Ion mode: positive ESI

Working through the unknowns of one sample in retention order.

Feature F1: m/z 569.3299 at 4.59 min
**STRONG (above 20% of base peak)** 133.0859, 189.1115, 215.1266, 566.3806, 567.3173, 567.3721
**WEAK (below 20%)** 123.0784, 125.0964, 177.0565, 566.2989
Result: Best ion formula, uncertain: C30H49O10+. A better scan would help confirm this.

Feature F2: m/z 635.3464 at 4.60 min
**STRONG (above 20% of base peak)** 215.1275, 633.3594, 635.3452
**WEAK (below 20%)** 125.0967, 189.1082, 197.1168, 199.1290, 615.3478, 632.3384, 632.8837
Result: Fragments with one fitting formula: 125.0967 C8H13O+.

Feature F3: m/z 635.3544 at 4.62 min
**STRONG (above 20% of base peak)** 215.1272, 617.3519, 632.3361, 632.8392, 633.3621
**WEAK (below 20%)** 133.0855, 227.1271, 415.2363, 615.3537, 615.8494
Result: Best ion formula, uncertain: C36H52NaO8+.

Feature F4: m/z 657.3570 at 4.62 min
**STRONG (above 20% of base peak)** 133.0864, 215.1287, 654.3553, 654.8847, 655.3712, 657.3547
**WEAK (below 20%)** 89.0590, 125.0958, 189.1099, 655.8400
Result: Fragments with one fitting formula: 133.0864 C6H13O3+, 89.0590 C4H9O2+. Possible markers: 133.0864 (polyethylene glycol unit), 89.0590 (polyethylene glycol unit).

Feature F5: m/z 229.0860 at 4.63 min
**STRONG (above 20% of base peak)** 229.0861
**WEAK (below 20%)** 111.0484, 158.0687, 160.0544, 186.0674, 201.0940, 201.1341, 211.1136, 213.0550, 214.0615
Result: Ion formula C14H13O3+; adduct and structure open.

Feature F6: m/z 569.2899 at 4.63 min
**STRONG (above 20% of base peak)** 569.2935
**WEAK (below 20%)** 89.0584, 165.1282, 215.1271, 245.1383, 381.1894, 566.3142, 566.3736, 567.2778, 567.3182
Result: Unknown.

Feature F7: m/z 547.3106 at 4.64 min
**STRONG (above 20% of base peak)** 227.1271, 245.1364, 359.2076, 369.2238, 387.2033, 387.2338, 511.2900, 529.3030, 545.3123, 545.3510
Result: Precursor loses 2 H2O to 511.2900.

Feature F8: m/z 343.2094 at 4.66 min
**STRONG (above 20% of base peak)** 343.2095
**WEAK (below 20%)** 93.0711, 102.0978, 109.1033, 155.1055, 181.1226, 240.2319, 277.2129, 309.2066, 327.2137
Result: Best ion formula, uncertain: C16H32NaO6+. Another ion of the same compound would help confirm this.

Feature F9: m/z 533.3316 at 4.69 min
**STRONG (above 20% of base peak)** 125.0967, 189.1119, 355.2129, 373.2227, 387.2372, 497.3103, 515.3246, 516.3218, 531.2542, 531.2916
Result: Precursor loses 2 H2O to 497.3103. Fragments with one fitting formula: 125.0967 C8H13O+.

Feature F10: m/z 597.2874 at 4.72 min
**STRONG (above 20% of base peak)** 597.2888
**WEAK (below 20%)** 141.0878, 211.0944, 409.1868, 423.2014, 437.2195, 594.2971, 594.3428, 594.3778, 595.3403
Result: Best ion formula, uncertain: C28H46NaO12+. A better scan would help confirm this.

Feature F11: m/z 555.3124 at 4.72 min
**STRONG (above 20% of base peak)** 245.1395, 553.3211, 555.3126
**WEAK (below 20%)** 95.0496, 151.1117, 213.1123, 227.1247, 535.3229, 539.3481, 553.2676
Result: Best ion formula, uncertain: C27H48NaO10+. Another ion of the same compound would help confirm this.

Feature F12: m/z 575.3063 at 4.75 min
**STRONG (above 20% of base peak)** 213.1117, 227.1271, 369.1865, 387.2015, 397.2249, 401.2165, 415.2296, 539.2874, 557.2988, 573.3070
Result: Best ion formula, uncertain: C28H47O12+. A better scan would help confirm this.

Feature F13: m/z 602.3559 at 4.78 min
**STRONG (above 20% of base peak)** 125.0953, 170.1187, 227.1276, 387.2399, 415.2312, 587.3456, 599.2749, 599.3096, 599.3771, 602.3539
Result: Best ion formula, uncertain: C30H52NO11+. Another ion of the same compound would help confirm this.

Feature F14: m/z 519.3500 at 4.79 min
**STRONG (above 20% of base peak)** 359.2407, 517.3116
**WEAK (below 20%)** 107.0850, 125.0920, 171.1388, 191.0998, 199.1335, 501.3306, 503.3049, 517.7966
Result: Best ion formula, uncertain: C27H51O9+. A better scan would help confirm this.

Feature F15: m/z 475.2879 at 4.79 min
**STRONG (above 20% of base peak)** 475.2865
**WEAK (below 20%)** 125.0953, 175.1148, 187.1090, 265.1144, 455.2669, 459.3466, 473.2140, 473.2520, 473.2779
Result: Best ion formula, uncertain: C28H40FO5+. A better scan would help confirm this.
